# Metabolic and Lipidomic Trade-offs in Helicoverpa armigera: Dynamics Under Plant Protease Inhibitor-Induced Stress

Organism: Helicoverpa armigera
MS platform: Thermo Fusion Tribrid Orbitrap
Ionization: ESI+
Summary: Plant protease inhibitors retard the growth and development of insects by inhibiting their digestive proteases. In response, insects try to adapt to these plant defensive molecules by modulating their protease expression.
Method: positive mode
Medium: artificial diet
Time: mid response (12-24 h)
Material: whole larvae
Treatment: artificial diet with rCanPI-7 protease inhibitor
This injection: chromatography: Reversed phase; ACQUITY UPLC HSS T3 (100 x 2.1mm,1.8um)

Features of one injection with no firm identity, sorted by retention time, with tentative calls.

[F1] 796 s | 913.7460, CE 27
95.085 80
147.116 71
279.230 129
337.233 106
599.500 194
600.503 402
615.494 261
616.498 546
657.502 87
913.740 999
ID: Ion formula probably C55H102NaO8+. The spectrum may be mixed.
Peak formulas, by exact mass: 95.085 C7H11+; 147.116 C11H15+; 657.502 C39H70NaO6+; 913.740 C55H102NaO8+ precursor

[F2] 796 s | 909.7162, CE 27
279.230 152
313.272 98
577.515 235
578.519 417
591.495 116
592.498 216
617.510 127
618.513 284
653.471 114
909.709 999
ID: Ion formula probably C55H98NaO8+. The spectrum may be mixed.
Peak formulas, by exact mass: 313.272 C19H37O3+; 653.471 C39H66NaO6+; 909.709 C55H98NaO8+ precursor

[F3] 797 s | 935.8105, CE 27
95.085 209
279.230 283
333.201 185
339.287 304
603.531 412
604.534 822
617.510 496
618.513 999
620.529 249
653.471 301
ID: Ion formula probably C57H108NO8+.

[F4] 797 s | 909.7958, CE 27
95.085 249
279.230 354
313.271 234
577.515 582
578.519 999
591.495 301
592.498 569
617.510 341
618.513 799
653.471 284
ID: Ion formula probably C55H106NO8+.

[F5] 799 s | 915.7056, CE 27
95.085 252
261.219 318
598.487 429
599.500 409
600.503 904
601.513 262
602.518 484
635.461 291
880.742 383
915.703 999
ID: Ion formula probably C57H96NaO7+. The spectrum may be mixed.
Peak formulas, by exact mass: 95.085 C7H11+; 915.703 C57H96NaO7+ precursor

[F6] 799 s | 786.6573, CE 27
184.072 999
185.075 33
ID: Likely the lipid SM 40:2;O2 (C45H89N2O6P, [M+H]+). The selected precursor is its M+1 isotope peak. The spectrum may be mixed.

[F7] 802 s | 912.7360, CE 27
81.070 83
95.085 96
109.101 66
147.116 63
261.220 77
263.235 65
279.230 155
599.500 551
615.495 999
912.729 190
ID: Ion formula probably C55H100NaO8+. The spectrum may be mixed.

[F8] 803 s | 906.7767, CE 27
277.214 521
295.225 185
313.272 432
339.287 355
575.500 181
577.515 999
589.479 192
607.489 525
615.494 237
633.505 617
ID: Ion formula probably C55H104NO8+.
Peak formulas, by exact mass: 277.214 C18H29O2+; 295.225 C18H31O3+; 313.272 C19H37O3+; 339.287 C21H39O3+; 575.500 C37H67O4+; 577.515 C37H69O4+; 589.479 C37H65O5+; 607.489 C37H67O6+; 633.505 C39H69O6+

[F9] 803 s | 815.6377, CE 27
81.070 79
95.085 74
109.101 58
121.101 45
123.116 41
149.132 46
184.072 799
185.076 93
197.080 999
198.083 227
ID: Likely the lipid PC 38:2 (C46H88NO8P, [M+H]+). The selected precursor is its M+1 isotope peak. The spectrum may be mixed.

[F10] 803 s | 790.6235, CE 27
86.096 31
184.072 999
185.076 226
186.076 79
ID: Likely the lipid PC 36:1 (C44H86NO8P, [M+H]+). The selected precursor is its M+2 isotope peak.

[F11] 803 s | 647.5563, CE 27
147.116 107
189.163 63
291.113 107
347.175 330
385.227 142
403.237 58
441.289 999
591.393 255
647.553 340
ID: The ion is C39H76NaO5+. This ion alone may not settle the call. The spectrum may be mixed.

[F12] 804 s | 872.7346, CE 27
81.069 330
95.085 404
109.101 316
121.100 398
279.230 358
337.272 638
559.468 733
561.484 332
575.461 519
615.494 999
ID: Ion formula probably C54H98NO7+.
Peak formulas, by exact mass: 81.069 C6H9+; 95.085 C7H11+; 109.101 C8H13+; 121.100 C9H13+; 279.230 C18H31O2+; 337.272 C21H37O3+; 559.468 C36H63O4+; 561.484 C36H65O4+; 575.461 C36H63O5+; 615.494 C39H67O5+

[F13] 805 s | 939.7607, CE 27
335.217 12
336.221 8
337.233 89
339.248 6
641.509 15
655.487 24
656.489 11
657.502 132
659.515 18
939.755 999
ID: Ion formula probably C57H104NaO8+.
Peak formulas, by exact mass: 335.217 C18H32NaO4+; 339.248 C18H36NaO4+; 655.487 C39H68NaO6+; 659.515 C39H72NaO6+; 939.755 C57H104NaO8+ precursor

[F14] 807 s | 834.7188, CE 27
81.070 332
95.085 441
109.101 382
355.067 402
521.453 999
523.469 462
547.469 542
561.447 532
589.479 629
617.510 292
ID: Ion formula probably C51H96NO7+.
Peak formulas, by exact mass: 81.070 C6H9+; 95.085 C7H11+; 109.101 C8H13+; 521.453 C33H61O4+; 523.469 C33H63O4+; 547.469 C35H63O4+; 561.447 C35H61O5+; 589.479 C37H65O5+; 617.510 C39H69O5+

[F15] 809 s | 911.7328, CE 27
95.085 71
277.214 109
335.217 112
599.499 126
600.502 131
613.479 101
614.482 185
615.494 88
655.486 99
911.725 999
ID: Ion formula probably C55H100NaO8+. The spectrum may be mixed.
Peak formulas, by exact mass: 95.085 C7H11+; 655.486 C39H68NaO6+; 911.725 C55H100NaO8+ precursor
